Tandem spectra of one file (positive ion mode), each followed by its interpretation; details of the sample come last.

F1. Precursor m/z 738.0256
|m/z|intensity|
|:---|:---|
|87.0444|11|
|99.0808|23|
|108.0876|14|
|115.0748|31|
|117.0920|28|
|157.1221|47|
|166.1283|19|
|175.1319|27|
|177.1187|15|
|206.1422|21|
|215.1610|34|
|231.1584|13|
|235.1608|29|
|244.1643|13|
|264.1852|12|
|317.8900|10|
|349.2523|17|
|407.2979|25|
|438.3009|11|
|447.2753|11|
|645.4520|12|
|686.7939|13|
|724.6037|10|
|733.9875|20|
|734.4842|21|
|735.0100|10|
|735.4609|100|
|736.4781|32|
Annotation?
By mass alone: 99.0808 C6H11O+, 87.0444 C4H7O2+. Formula: undetermined. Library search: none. RT = 9.1 min

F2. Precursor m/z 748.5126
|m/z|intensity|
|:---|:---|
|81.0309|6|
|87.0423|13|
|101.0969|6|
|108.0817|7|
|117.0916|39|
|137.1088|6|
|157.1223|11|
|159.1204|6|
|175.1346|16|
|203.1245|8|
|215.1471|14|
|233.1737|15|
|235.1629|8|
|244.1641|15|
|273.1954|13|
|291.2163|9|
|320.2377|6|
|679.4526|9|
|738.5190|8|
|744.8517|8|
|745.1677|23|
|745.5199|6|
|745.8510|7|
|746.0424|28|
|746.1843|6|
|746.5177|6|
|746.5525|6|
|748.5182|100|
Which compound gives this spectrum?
By mass alone: 117.0916 C6H13O2+, 108.0817 C7H10N+, 101.0969 C6H13O+. Formula: undetermined. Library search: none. RT = 9.1 min

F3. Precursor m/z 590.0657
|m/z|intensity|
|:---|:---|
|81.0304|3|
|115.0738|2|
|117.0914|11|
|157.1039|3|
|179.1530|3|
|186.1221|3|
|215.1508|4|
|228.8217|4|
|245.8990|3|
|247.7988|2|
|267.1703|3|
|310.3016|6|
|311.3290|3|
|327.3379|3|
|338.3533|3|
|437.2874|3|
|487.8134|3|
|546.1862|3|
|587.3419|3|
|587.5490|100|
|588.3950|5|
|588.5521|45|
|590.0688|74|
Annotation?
Likely inorganic or metal-containing ion. This scan alone may not settle the call. RT = 9.1 min

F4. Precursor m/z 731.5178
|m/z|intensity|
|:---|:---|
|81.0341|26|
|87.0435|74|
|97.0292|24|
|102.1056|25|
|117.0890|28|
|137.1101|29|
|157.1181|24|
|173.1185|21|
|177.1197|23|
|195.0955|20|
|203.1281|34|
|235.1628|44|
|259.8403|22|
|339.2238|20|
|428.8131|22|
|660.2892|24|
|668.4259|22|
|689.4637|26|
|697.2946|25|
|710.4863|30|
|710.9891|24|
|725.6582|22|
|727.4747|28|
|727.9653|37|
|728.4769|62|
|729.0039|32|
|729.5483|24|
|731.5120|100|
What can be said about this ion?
By mass alone: 97.0292 C5H5O2+, 87.0435 C4H7O2+, 81.0341 C5H5O+. Formula: undetermined. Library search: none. RT = 9.1 min

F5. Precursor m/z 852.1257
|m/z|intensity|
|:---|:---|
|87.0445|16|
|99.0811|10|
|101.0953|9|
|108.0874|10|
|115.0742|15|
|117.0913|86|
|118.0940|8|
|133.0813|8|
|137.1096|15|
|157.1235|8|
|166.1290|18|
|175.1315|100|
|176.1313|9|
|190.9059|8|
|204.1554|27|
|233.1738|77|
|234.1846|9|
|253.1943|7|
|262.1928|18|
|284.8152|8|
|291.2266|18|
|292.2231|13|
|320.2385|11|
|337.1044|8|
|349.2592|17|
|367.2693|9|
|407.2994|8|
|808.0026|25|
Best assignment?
By mass alone: 117.0913 C6H13O2+, 99.0811 C6H11O+, 87.0445 C4H7O2+. Formula: undetermined. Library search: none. RT = 9.1 min

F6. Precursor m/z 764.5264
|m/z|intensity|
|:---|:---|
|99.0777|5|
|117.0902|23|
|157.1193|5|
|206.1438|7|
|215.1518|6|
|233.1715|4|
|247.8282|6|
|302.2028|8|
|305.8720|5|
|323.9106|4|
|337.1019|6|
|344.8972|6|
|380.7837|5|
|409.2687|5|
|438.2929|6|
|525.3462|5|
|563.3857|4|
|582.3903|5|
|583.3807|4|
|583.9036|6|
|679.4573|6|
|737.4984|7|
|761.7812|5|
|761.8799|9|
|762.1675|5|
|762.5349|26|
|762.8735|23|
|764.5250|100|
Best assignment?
Tentative composition C43H75NO8P+. This scan alone may not settle the call. RT = 9.1 min

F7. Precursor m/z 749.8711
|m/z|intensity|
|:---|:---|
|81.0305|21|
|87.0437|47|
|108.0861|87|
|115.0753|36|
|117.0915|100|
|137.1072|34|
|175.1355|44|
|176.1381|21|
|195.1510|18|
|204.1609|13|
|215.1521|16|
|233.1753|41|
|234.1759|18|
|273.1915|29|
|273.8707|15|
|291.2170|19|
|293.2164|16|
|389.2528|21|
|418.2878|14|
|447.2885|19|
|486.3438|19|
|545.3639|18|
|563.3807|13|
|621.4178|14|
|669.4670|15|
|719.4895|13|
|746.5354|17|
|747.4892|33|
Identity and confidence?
By mass alone: 137.1072 C8H13N2+, 117.0915 C6H13O2+, 87.0437 C4H7O2+. Formula: undetermined. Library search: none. RT = 9.1 min

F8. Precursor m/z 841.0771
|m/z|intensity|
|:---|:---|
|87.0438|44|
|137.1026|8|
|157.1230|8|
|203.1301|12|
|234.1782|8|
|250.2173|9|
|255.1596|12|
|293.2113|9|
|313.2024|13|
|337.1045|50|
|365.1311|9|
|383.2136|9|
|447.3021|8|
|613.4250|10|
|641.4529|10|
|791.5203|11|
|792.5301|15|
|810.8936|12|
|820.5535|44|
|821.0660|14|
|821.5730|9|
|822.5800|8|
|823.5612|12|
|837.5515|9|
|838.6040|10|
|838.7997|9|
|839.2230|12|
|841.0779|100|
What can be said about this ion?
By mass alone: 157.1230 C9H17O2+, 87.0438 C4H7O2+. Formula: undetermined. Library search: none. RT = 9.2 min

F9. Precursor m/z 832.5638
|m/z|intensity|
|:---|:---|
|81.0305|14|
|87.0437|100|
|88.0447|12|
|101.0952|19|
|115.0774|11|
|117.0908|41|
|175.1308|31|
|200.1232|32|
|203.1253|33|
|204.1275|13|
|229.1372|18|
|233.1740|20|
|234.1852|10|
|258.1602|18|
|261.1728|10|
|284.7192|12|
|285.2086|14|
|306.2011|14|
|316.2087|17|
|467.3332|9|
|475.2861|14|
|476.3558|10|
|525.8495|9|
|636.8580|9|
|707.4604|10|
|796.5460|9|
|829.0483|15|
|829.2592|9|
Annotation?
By mass alone: 87.0437 C4H7O2+. Formula: undetermined. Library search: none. RT = 9.2 min

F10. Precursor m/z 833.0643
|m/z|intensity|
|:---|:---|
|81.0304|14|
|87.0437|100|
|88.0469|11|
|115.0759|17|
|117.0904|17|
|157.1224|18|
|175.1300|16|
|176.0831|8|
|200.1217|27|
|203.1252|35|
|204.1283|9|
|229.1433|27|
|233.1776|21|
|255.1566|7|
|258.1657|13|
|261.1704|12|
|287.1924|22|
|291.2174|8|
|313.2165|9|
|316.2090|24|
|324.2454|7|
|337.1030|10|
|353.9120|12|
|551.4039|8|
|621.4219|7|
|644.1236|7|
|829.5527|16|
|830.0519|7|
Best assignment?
By mass alone: 157.1224 C9H17O2+, 115.0759 C6H11O2+, 87.0437 C4H7O2+. Formula: undetermined. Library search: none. RT = 9.2 min

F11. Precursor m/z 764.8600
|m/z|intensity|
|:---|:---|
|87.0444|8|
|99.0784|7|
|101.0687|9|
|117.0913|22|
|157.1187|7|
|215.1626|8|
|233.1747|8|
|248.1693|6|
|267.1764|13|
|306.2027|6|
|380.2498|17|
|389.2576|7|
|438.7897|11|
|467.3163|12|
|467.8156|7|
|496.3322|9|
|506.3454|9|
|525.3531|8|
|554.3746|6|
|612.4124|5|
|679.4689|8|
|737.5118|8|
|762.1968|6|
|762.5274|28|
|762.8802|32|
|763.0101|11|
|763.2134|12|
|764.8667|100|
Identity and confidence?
By mass alone: 117.0913 C6H13O2+, 87.0444 C4H7O2+. Formula: undetermined. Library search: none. RT = 9.2 min

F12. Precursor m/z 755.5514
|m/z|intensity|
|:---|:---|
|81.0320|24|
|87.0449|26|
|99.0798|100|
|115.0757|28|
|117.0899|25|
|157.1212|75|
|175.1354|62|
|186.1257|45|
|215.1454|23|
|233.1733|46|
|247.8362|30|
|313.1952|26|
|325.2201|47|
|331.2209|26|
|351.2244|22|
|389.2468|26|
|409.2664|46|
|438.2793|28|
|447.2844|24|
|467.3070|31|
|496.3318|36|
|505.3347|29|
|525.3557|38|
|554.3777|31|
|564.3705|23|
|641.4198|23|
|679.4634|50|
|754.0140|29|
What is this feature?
By mass alone: 115.0757 C6H11O2+, 87.0449 C4H7O2+. Formula: undetermined. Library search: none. RT = 9.2 min

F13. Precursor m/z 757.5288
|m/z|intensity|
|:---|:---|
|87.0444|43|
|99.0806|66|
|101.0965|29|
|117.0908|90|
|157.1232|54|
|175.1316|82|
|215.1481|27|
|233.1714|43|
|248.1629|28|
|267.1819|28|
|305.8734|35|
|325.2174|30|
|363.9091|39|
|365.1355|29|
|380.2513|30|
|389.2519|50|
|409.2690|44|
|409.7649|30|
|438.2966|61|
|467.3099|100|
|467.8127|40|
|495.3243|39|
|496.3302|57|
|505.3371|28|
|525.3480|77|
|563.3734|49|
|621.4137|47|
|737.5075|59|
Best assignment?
By mass alone: 157.1232 C9H17O2+, 101.0965 C6H13O+, 99.0806 C6H11O+, 87.0444 C4H7O2+. Formula: undetermined. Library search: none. RT = 9.2 min

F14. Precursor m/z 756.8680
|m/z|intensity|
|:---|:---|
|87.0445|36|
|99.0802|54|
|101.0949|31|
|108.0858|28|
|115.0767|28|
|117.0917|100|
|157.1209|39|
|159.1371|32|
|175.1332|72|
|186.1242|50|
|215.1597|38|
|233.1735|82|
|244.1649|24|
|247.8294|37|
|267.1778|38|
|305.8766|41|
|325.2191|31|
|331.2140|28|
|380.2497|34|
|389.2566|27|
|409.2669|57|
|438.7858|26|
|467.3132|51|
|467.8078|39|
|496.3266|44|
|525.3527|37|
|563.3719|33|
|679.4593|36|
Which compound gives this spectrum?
By mass alone: 117.0917 C6H13O2+, 87.0445 C4H7O2+. Formula: undetermined. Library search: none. RT = 9.2 min

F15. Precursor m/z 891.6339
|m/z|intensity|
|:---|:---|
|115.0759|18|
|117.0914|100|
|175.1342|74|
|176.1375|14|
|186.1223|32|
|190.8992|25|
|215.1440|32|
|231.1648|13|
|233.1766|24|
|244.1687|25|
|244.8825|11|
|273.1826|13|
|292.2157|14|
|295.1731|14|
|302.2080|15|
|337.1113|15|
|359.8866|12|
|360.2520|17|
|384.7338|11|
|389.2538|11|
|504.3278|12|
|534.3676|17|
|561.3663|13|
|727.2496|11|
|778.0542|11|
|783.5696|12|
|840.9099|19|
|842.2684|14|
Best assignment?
By mass alone: 117.0914 C6H13O2+, 115.0759 C6H11O2+. Formula: undetermined. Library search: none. RT = 9.2 min

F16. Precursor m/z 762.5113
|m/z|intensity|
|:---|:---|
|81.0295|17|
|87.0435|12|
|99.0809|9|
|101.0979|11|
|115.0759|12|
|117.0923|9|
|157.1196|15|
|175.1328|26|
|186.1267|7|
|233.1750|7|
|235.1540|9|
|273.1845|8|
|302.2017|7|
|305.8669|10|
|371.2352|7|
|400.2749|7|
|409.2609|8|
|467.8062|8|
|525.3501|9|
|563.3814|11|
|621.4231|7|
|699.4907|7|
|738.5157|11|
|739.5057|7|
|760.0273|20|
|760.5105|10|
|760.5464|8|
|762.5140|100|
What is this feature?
By mass alone: 115.0759 C6H11O2+, 99.0809 C6H11O+, 87.0435 C4H7O2+. Formula: undetermined. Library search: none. RT = 9.3 min

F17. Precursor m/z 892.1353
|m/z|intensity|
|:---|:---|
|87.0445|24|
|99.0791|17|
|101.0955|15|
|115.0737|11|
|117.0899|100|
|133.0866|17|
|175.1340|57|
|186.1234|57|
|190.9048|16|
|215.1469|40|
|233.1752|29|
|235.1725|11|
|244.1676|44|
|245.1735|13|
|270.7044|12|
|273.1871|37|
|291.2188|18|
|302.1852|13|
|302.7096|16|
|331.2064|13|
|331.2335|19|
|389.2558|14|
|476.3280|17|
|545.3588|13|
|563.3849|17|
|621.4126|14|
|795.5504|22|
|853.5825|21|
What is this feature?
By mass alone: 133.0866 C6H13O3+, 87.0445 C4H7O2+. Formula: undetermined. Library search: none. RT = 9.3 min

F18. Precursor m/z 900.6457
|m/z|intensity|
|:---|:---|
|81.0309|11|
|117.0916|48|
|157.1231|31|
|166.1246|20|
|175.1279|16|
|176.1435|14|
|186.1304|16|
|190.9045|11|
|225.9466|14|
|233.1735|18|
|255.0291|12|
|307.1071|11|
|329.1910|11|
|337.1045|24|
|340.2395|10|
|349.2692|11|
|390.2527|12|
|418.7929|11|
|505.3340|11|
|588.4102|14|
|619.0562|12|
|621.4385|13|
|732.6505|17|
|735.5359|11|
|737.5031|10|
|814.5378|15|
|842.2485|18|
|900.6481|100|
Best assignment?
By mass alone: 157.1231 C9H17O2+, 117.0916 C6H13O2+. Formula: undetermined. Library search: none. RT = 9.3 min

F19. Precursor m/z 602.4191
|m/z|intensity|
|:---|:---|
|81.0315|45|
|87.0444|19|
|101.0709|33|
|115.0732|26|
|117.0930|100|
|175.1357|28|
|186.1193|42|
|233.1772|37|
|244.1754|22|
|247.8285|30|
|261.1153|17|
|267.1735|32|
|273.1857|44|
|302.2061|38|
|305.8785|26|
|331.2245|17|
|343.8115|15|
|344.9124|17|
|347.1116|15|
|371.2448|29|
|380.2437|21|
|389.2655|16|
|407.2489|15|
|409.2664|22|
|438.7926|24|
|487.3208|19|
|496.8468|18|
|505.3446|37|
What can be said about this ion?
By mass alone: 101.0709 C4H9N2O+, 87.0444 C4H7O2+. Formula: undetermined. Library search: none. RT = 9.3 min

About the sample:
Organism or sample type: Homo sapiens
MS platform: maXis
Preparation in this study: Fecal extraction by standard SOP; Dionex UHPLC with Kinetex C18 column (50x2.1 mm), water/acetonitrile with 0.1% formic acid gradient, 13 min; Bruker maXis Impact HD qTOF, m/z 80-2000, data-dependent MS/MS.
Material: feces
Title: Danone fermentation study
